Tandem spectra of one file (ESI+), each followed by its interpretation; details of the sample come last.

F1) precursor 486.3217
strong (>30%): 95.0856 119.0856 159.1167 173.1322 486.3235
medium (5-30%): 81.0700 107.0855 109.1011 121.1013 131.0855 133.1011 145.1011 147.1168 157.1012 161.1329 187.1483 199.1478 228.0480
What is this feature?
Tentative composition C29H44NO5+. This scan alone may not settle the call. Observed at 3.4 min.
Peak formulas, by exact mass: m/z 486.3235 C29H44NO5+ precursor; m/z 199.1478 C15H19+; m/z 187.1483 C14H19+; m/z 173.1322 C13H17+; m/z 161.1329 C12H17+; m/z 159.1167 C12H15+; m/z 157.1012 C12H13+; m/z 147.1168 C11H15+; m/z 145.1011 C11H13+; m/z 131.0855 C10H11+; m/z 119.0856 C9H11+; m/z 109.1011 C8H13+; m/z 107.0855 C8H11+; m/z 95.0856 C7H11+; m/z 81.0700 C6H9+

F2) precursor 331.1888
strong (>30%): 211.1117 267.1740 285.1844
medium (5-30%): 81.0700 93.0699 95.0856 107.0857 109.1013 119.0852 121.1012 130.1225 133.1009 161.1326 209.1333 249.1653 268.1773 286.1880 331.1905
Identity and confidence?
Mass differences fit CH2O2 to 285.1844, CH2O2 + H2O to 267.1740. By mass alone: 161.1326 C12H17+, 119.0852 C9H11+, 109.1013 C8H13+, 107.0857 C8H11+, 95.0856 C7H11+, 93.0699 C7H9+, 81.0700 C6H9+. Observed at 3.5 min.

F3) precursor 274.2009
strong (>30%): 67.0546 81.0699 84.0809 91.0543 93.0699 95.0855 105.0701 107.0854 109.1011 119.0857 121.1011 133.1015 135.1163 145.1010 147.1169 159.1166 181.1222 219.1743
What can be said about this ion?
Tentative composition C14H28NO4+. Observed at 3.5 min.
Peak formulas, by exact mass: m/z 181.1222 C11H17O2+ loss of C3H11NO2; m/z 159.1166 C12H15+; m/z 147.1169 C11H15+; m/z 145.1010 C11H13+; m/z 135.1163 C10H15+; m/z 119.0857 C9H11+; m/z 109.1011 C8H13+; m/z 107.0854 C8H11+; m/z 105.0701 C8H9+; m/z 95.0855 C7H11+; m/z 93.0699 C7H9+; m/z 91.0543 C7H7+; m/z 81.0699 C6H9+; m/z 67.0546 C5H7+

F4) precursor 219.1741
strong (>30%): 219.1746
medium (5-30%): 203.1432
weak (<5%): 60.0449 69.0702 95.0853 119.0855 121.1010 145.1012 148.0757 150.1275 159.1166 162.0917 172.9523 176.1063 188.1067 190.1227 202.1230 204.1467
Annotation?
Composition C15H23O+; not identified further. This scan alone may not settle the call. Observed at 3.5 min.
Peak formulas, by exact mass: m/z 219.1746 C15H23O+ precursor; m/z 203.1432 C14H19O+ loss of CH4; m/z 159.1166 C12H15+ loss of C3H8O; m/z 145.1012 C11H13+ loss of C4H10O; m/z 119.0855 C9H11+; m/z 95.0853 C7H11+; m/z 69.0702 C5H9+

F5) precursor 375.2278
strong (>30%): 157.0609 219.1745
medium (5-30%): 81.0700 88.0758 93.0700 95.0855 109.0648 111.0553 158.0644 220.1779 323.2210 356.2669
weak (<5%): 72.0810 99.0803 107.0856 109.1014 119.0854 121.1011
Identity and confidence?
Tentative composition C24H32NaO2+. This ion alone may not settle the call. Observed at 3.5 min.

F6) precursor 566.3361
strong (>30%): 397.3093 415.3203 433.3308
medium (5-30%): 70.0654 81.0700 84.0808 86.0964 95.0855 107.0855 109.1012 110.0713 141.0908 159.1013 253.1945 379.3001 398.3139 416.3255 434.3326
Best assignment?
Tentative composition C27H52NO9S+. Observed at 3.5 min.

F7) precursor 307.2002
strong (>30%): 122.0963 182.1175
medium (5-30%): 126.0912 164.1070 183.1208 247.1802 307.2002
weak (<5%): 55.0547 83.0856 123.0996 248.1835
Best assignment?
Tentative composition C17H27N2O3+. Observed at 3.5 min.
Peak formulas, by exact mass: m/z 307.2002 C17H27N2O3+ precursor; m/z 247.1802 C15H23N2O+ loss of C2H4O2; m/z 182.1175 C10H16NO2+; m/z 164.1070 C10H14NO+; m/z 126.0912 C7H12NO+; m/z 122.0963 C8H12N+; m/z 83.0856 C6H11+

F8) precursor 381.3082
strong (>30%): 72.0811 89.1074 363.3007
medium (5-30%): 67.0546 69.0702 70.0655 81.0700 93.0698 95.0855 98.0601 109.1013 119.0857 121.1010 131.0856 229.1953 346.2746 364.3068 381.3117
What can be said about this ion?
C22H41N2O3+; most likely C22H40N2O3 as [M+H]+. No structure assigned. Observed at 3.5 min.
Peak formulas, by exact mass: m/z 381.3117 C22H41N2O3+ precursor; m/z 363.3007 C22H39N2O2+ loss of H2O; m/z 346.2746 C22H36NO2+ loss of H2O + NH3; m/z 131.0856 C10H11+; m/z 119.0857 C9H11+; m/z 109.1013 C8H13+; m/z 98.0601 C5H8NO+; m/z 95.0855 C7H11+; m/z 93.0698 C7H9+; m/z 89.1074 C4H13N2+; m/z 81.0700 C6H9+; m/z 72.0811 C4H10N+; m/z 70.0655 C4H8N+; m/z 69.0702 C5H9+; m/z 67.0546 C5H7+
Possible structures for C22H40N2O3 [M+H]+ (probability): CCCCCC(O)C=CC1CCC(=O)C1CCCCC(=O)NCCCCN (in silico): 0.11; something else: 0.89

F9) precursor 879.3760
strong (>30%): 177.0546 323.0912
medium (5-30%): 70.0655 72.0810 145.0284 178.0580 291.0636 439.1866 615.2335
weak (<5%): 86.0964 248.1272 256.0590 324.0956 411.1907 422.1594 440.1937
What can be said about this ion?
By mass alone: 72.0810 C4H10N+, 70.0655 C4H8N+. Observed at 3.5 min.

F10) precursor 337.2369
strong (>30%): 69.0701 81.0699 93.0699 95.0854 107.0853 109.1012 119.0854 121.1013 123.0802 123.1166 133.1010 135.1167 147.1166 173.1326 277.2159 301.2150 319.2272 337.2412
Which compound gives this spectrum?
Mass differences fit H2O to 319.2272, 2 H2O to 301.2150, C2H4O2 to 277.2159. By mass alone: 173.1326 C13H17+, 147.1166 C11H15+, 135.1167 C10H15+, 123.1166 C9H15+, 119.0854 C9H11+, 109.1012 C8H13+, 107.0853 C8H11+, 95.0854 C7H11+, 93.0699 C7H9+, 81.0699 C6H9+, 69.0701 C5H9+. Observed at 3.5 min.

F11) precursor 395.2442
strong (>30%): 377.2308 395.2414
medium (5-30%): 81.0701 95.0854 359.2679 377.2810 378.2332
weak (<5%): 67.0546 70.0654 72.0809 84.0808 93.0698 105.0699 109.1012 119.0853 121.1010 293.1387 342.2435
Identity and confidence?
Mass differences fit HCl to 359.2679. By mass alone: 119.0853 C9H11+, 109.1012 C8H13+, 105.0699 C8H9+, 95.0854 C7H11+, 93.0698 C7H9+, 84.0808 C5H10N+, 81.0701 C6H9+, 72.0809 C4H10N+, 70.0654 C4H8N+, 67.0546 C5H7+. Observed at 3.6 min.

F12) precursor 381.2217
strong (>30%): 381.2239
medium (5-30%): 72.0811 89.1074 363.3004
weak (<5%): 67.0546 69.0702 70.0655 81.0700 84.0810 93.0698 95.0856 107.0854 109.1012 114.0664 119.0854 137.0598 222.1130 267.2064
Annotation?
By mass alone: 119.0854 C9H11+, 109.1012 C8H13+, 107.0854 C8H11+, 95.0856 C7H11+, 93.0698 C7H9+, 89.1074 C4H13N2+, 84.0810 C5H10N+, 81.0700 C6H9+, 72.0811 C4H10N+, 70.0655 C4H8N+, 69.0702 C5H9+, 67.0546 C5H7+. Observed at 3.6 min.

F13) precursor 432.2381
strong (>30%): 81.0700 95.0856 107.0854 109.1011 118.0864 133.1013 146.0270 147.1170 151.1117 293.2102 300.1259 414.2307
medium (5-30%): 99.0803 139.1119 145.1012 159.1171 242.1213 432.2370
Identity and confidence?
Tentative composition C21H38NO6S+. This scan alone may not settle the call. Observed at 3.6 min.
Peak formulas, by exact mass: m/z 432.2370 C21H38NO6S+ precursor; m/z 414.2307 C21H36NO5S+ loss of H2O; m/z 300.1259 C14H22NO4S+; m/z 293.2102 C18H29O3+; m/z 242.1213 C12H20NO2S+; m/z 159.1171 C12H15+; m/z 151.1117 C10H15O+; m/z 147.1170 C11H15+; m/z 146.0270 C5H8NO2S+; m/z 145.1012 C11H13+; m/z 139.1119 C9H15O+; m/z 118.0864 C5H12NO2+; m/z 109.1011 C8H13+; m/z 107.0854 C8H11+; m/z 99.0803 C6H11O+; m/z 95.0856 C7H11+; m/z 81.0700 C6H9+

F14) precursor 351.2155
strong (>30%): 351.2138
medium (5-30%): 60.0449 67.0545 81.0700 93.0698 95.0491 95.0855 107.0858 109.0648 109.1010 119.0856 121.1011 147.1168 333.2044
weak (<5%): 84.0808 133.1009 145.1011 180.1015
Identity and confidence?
Mass differences fit H2O to 333.2044. By mass alone: 147.1168 C11H15+, 145.1011 C11H13+, 119.0856 C9H11+, 109.1010 C8H13+, 107.0858 C8H11+, 95.0855 C7H11+, 93.0698 C7H9+, 84.0808 C5H10N+, 81.0700 C6H9+, 67.0545 C5H7+, 60.0449 C2H6NO+. Observed at 3.6 min.

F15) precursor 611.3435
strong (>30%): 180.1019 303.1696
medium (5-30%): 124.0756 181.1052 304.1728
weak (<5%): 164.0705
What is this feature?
Tentative composition C33H47N4O7+. Observed at 3.6 min.
Peak formulas, by exact mass: m/z 303.1696 C17H23N2O3+; m/z 180.1019 C10H14NO2+; m/z 124.0756 C7H10NO+

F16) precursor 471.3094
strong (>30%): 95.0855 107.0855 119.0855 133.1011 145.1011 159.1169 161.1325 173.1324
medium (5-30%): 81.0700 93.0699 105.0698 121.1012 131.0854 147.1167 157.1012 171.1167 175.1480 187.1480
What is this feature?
C29H43O5+; most likely C29H42O5 as [M+H]+. No structure assigned. Observed at 3.6 min.
Peak formulas, by exact mass: m/z 187.1480 C14H19+; m/z 175.1480 C13H19+; m/z 173.1324 C13H17+; m/z 171.1167 C13H15+; m/z 161.1325 C12H17+; m/z 159.1169 C12H15+; m/z 157.1012 C12H13+; m/z 147.1167 C11H15+; m/z 145.1011 C11H13+; m/z 131.0854 C10H11+; m/z 119.0855 C9H11+; m/z 107.0855 C8H11+; m/z 105.0698 C8H9+; m/z 95.0855 C7H11+; m/z 93.0699 C7H9+; m/z 81.0700 C6H9+

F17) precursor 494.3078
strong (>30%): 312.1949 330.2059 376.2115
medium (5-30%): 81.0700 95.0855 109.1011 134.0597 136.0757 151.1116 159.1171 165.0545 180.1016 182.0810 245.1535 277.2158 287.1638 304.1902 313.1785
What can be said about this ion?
C27H44NO7+; most likely C27H43NO7 as [M+H]+. No structure assigned. Observed at 3.6 min.
Peak formulas, by exact mass: m/z 376.2115 C21H30NO5+; m/z 330.2059 C20H28NO3+; m/z 312.1949 C17H28O5+•; m/z 304.1902 C18H26NO3+; m/z 287.1638 C18H23O3+; m/z 277.2158 C18H29O2+; m/z 245.1535 C16H21O2+; m/z 182.0810 C9H12NO3+; m/z 180.1016 C10H14NO2+; m/z 165.0545 C9H9O3+; m/z 159.1171 C12H15+; m/z 151.1116 C10H15O+; m/z 136.0757 C8H10NO+; m/z 134.0597 C8H8NO+; m/z 109.1011 C8H13+; m/z 95.0855 C7H11+; m/z 81.0700 C6H9+

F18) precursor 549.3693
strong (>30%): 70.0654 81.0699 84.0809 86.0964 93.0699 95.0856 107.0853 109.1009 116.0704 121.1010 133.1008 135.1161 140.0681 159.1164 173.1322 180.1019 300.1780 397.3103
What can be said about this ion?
By mass alone: 173.1322 C13H17+, 159.1164 C12H15+, 135.1161 C10H15+, 116.0704 C5H10NO2+, 109.1009 C8H13+, 107.0853 C8H11+, 95.0856 C7H11+, 93.0699 C7H9+, 86.0964 C5H12N+, 84.0809 C5H10N+, 81.0699 C6H9+, 70.0654 C4H8N+. Observed at 3.6 min.

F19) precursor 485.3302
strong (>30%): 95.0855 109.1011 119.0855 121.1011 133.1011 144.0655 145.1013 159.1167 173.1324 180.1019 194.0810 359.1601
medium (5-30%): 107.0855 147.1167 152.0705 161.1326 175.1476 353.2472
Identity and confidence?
By mass alone: 173.1324 C13H17+, 161.1326 C12H17+, 159.1167 C12H15+, 147.1167 C11H15+, 145.1013 C11H13+, 144.0655 C6H10NO3+, 119.0855 C9H11+, 109.1011 C8H13+, 107.0855 C8H11+, 95.0855 C7H11+. Observed at 3.6 min.

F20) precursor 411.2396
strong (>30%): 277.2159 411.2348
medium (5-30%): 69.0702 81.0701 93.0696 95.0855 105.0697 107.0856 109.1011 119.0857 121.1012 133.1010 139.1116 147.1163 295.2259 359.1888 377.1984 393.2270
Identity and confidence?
By mass alone: 147.1163 C11H15+, 119.0857 C9H11+, 109.1011 C8H13+, 107.0856 C8H11+, 105.0697 C8H9+, 95.0855 C7H11+, 93.0696 C7H9+, 81.0701 C6H9+, 69.0702 C5H9+. Candidate ion formulas, none certain: C23H31N4O3+, score 0.42. Observed at 3.6 min.

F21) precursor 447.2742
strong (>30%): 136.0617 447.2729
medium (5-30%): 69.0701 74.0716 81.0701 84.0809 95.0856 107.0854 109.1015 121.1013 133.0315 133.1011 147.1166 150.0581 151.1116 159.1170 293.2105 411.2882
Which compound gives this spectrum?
By mass alone: 159.1170 C12H15+, 147.1166 C11H15+, 109.1015 C8H13+, 107.0854 C8H11+, 95.0856 C7H11+, 84.0809 C5H10N+, 81.0701 C6H9+, 74.0716 C2H8N3+, 69.0701 C5H9+. Observed at 3.6 min.

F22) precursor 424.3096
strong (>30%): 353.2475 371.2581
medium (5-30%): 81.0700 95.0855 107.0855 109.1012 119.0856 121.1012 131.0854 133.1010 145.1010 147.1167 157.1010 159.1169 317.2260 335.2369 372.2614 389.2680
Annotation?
By mass alone: 159.1169 C12H15+, 157.1010 C12H13+, 147.1167 C11H15+, 145.1010 C11H13+, 131.0854 C10H11+, 119.0856 C9H11+, 109.1012 C8H13+, 107.0855 C8H11+, 95.0855 C7H11+, 81.0700 C6H9+. Observed at 3.6 min.

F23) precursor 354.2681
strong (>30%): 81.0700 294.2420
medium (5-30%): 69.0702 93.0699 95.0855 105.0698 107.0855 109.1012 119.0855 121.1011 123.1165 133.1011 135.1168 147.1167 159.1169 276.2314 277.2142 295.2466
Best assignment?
By mass alone: 147.1167 C11H15+, 135.1168 C10H15+, 123.1165 C9H15+, 119.0855 C9H11+, 109.1012 C8H13+, 107.0855 C8H11+, 105.0698 C8H9+, 95.0855 C7H11+, 93.0699 C7H9+, 81.0700 C6H9+, 69.0702 C5H9+. Observed at 3.6 min.

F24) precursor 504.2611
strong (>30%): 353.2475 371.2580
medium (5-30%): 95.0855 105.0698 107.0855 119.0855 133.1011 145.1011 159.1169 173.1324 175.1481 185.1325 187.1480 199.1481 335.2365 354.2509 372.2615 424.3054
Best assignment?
Composition C24H42NO8S+; not identified further. Observed at 3.7 min.

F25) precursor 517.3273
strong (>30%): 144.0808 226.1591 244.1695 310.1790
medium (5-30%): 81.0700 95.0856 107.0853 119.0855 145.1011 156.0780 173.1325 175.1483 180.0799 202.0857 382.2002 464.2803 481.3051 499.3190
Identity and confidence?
Tentative composition C26H49N2O6S+. This scan alone may not settle the call. Observed at 3.7 min.
Peak formulas, by exact mass: m/z 499.3190 C26H47N2O5S+ loss of H2O; m/z 464.2803 C26H42NO4S+ loss of 2 H2O + NH3; m/z 244.1695 C16H22NO+; m/z 226.1591 C16H20N+; m/z 202.0857 C12H12NO2+; m/z 180.0799 C13H10N+; m/z 175.1483 C13H19+; m/z 173.1325 C13H17+; m/z 145.1011 C11H13+; m/z 144.0808 C10H10N+; m/z 119.0855 C9H11+; m/z 107.0853 C8H11+; m/z 95.0856 C7H11+; m/z 81.0700 C6H9+

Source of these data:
Species: Mus musculus
MS platform: Q Exactive
Preparation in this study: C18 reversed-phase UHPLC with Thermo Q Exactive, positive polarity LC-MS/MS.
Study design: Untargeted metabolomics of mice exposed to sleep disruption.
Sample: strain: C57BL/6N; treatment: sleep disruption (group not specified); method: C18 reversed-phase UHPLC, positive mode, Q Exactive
Data set: ONR MouseStudy
Accession: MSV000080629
